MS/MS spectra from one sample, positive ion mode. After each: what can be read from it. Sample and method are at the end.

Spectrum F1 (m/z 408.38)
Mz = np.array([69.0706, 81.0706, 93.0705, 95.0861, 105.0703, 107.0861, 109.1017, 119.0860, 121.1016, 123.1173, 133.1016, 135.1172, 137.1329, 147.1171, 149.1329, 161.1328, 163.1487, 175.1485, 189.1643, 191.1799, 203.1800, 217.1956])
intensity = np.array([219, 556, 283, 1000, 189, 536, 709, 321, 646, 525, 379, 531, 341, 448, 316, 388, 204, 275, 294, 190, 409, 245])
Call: Low-mass fragments fit 163.1487 C12H19+, 161.1328 C12H17+, 137.1329 C10H17+, 119.0860 C9H11+, 109.1017 C8H13+, 107.0861 C8H11+, 105.0703 C8H9+, 95.0861 C7H11+, 93.0705 C7H9+, 81.0706 C6H9+, 69.0706 C5H9+. Retention time: 8.0 min.

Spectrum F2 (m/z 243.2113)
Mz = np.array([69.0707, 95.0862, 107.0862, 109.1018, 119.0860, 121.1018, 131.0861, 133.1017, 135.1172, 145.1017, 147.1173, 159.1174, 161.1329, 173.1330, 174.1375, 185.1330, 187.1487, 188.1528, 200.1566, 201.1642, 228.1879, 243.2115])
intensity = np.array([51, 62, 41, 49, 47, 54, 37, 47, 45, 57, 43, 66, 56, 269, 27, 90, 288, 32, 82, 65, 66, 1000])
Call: Low-mass fragments fit 173.1330 C13H17+, 161.1329 C12H17+, 159.1174 C12H15+, 145.1017 C11H13+, 131.0861 C10H11+, 119.0860 C9H11+, 109.1018 C8H13+, 107.0862 C8H11+, 95.0862 C7H11+. Retention time: 7.8 min.

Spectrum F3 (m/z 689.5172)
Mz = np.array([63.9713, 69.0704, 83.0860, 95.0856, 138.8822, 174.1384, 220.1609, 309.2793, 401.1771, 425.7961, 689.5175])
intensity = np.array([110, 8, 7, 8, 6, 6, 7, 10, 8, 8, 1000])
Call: Low-mass fragments fit 95.0856 C7H11+, 83.0860 C6H11+, 69.0704 C5H9+. Retention time: 10.9 min.

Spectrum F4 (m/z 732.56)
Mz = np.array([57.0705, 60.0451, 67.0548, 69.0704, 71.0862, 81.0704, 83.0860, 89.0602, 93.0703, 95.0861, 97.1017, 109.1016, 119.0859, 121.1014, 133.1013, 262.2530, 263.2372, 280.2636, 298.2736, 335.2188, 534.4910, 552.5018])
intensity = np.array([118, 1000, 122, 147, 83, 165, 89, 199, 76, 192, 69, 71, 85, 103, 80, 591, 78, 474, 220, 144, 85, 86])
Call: Low-mass fragments fit 119.0859 C9H11+, 109.1016 C8H13+, 97.1017 C7H13+, 95.0861 C7H11+, 93.0703 C7H9+, 89.0602 C4H9O2+, 83.0860 C6H11+, 81.0704 C6H9+, 71.0862 C5H11+, 69.0704 C5H9+, 67.0548 C5H7+, 60.0451 C2H6NO+, 57.0705 C4H9+. Possible markers: 89.0602 (polyethylene glycol unit). Retention time: 8.8 min.

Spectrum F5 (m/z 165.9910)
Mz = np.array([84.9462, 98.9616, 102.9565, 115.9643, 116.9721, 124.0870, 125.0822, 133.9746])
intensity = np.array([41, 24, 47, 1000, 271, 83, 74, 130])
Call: Likely inorganic or metal-containing ion. Estimated probability 0.80. Retention time: 7.9 min.

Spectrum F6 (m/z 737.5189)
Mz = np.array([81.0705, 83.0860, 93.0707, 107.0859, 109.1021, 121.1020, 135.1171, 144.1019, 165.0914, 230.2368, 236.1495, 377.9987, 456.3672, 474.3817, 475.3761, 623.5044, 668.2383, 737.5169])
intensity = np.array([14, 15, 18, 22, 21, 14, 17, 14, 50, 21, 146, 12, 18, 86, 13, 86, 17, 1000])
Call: Low-mass fragments fit 144.1019 C7H14NO2+, 107.0859 C8H11+, 83.0860 C6H11+, 81.0705 C6H9+. Retention time: 8.1 min.

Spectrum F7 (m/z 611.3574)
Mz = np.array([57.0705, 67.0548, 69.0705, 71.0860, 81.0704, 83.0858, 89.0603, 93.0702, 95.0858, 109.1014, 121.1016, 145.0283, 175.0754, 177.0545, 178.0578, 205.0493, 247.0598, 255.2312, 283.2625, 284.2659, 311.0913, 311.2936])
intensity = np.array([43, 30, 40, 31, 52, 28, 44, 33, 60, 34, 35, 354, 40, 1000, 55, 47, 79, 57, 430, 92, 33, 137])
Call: Low-mass fragments fit 95.0858 C7H11+, 81.0704 C6H9+. Retention time: 7.9 min.

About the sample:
Sample origin: Euphorbiaceae
Mass spectrometer: Q-Exactive Plus
Preparation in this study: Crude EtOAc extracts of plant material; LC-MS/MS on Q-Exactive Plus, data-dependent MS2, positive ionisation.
Setting: New Caledonia
Material: plant crude extract
Extract: ethyl acetate
Method: Q-Exactive Plus, ddMS2, positive mode
Data set: New Caledonian Euphorbiaceae part2
